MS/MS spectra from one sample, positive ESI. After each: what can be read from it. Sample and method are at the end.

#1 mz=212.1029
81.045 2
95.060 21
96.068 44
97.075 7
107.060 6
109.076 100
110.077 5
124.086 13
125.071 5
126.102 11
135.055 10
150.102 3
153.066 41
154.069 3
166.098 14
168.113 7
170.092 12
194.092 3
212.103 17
Precursor loses C2H2O to 170.092, CH2O2 to 166.098, C3H2O3 to 126.102. [M+H]+ of C9H13N3O3, probably N-Acetyl-3-methylhistidine, CC(=O)NC(Cc1cncn1C)C(=O)O. Likely class: Carboxylic acids and derivatives. Confidence 0.78. RT = 0.2 min.
Structure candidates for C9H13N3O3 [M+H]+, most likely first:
  N-Acetyl-3-methylhistidine, CC(=O)NC(Cc1cncn1C)C(=O)O: 78%
  N-Acetyl-1-methyl-histidine, CC(=O)NC(Cc1cn(C)cn1)C(=O)O: 3%
  something else: 19%

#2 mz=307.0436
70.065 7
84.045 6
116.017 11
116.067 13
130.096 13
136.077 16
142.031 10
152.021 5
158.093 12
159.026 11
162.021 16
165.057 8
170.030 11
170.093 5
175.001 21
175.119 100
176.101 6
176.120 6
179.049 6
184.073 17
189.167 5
Precursor loses C5H8O4 to 175.001. Fragments with one fitting formula: 84.045 C4H6NO+, 70.065 C4H8N+. No confident formula. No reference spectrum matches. RT = 0.3 min

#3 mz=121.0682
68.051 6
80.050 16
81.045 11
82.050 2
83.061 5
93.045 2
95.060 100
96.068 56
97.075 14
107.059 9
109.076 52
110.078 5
No confident formula. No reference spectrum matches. RT = 0.3 min

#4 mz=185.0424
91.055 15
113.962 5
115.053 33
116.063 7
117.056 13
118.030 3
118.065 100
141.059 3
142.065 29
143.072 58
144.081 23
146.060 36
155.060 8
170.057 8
No confident formula. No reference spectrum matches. RT = 1.0 min

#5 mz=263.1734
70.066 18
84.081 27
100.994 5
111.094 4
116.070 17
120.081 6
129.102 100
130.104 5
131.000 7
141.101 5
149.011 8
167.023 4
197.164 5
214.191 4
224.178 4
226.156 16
Fragments with one fitting formula: 116.070 C5H10NO2+, 84.081 C5H10N+, 70.066 C4H8N+. Ranked ion formulas (unconfirmed): C15H23N2O2+ (58% of fragment height). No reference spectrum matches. RT = 3.1 min

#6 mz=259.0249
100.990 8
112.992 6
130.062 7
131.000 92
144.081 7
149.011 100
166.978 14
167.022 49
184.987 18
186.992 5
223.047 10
Reads as metal adduct ion. Confidence 0.82. RT = 3.8 min

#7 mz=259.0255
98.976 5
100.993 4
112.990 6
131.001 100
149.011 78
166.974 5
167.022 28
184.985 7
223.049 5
Reads as metal adduct ion. Confidence 0.82. RT = 5.5 min

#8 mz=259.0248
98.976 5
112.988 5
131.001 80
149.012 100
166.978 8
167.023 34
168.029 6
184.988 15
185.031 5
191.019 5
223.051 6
Reads as metal adduct ion. Confidence 0.82. RT = 6.0 min

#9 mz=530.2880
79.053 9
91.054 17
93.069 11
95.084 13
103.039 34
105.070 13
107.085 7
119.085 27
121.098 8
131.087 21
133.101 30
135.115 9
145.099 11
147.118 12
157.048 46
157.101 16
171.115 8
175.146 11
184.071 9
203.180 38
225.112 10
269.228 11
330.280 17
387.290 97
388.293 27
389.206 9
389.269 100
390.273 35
Precursor loses C2H8NO4P to 389.269. Ion formula probably C26H45NO8P+. Confidence 0.77. RT = 7.0 min

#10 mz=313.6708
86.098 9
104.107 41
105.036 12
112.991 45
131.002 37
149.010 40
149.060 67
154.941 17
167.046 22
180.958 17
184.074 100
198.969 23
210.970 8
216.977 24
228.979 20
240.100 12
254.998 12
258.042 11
Fragments with one fitting formula: 104.107 C5H14NO+, 86.098 C5H12N+. No confident formula. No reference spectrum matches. RT = 7.0 min

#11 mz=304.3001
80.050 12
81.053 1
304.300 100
[M]+ of C21H38N: Cetylpyridinium, CCCCCCCCCCCCCCCC[n+]1ccccc1, or an isomer much like it. Likely class: Pyridines and derivatives. Confidence 0.91. RT = 7.7 min.
Structure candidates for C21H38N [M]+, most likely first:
  Cetylpyridinium, CCCCCCCCCCCCCCCC[n+]1ccccc1: 91%
  something else: 9%

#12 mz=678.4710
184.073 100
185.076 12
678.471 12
Probably PC 27:1;O, C35H68NO9P, as [M+H]+. Confidence 0.71. RT = 8.7 min

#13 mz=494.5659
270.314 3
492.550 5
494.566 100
Composition C34H72N+; not identified further. This scan alone may not settle the call. RT = 9.9 min

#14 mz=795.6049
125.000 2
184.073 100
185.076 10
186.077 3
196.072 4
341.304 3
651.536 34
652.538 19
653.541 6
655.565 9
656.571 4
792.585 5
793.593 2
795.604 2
A weak lead: PC O-38:5, C46H84NO7P, [M+H]+. What was isolated is the M+1 isotope of that ion. Confidence 0.52. RT = 10.2 min

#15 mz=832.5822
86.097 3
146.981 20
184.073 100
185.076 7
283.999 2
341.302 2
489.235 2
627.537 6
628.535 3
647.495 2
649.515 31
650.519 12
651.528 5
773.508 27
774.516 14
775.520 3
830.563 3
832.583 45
Precursor loses C3H9N to 773.508. Fragment formulas: 773.508 C43H75NaO8P+, 146.981 C2H5NaO4P+. Ion formula probably C46H84NNaO8P+. Likely class: Glycerophospholipids. Confidence 0.61. RT = 10.3 min

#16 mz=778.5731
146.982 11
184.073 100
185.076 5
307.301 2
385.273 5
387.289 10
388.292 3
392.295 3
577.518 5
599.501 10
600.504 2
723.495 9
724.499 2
Likely formula C45H80NO7P ([M+H]+, ion C45H81NO7P+). Confidence 0.74. RT = 10.3 min

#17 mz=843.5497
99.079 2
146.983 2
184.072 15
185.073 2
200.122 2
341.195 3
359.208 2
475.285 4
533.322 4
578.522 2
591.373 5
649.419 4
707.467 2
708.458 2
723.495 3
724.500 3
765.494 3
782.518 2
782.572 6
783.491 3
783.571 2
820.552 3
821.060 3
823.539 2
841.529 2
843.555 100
Ion formula probably C44H80N2O11P+. Confidence 0.59. RT = 10.8 min

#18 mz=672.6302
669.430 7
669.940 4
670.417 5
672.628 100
Composition C42H83NNaO3+; not identified further. This ion alone may not settle the call. RT = 11.5 min

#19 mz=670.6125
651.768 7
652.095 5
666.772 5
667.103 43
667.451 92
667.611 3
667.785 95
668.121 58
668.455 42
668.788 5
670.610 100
Composition C42H81NNaO3+; not identified further. This ion alone may not settle the call. Much of the strong signal is not assigned to this ion. RT = 11.7 min

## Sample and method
Source given for the study: food metagenome
Mass spectrometer: maXis
Study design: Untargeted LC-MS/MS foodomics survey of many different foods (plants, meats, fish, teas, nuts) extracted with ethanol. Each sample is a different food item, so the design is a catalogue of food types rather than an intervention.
Run details: method: C18 RP-UHPLC, positive mode, Bruker maXis Impact; food type: Chicken_thigh_raw; material: boneless chicken thigh; extract: ethanol; setting: food
Data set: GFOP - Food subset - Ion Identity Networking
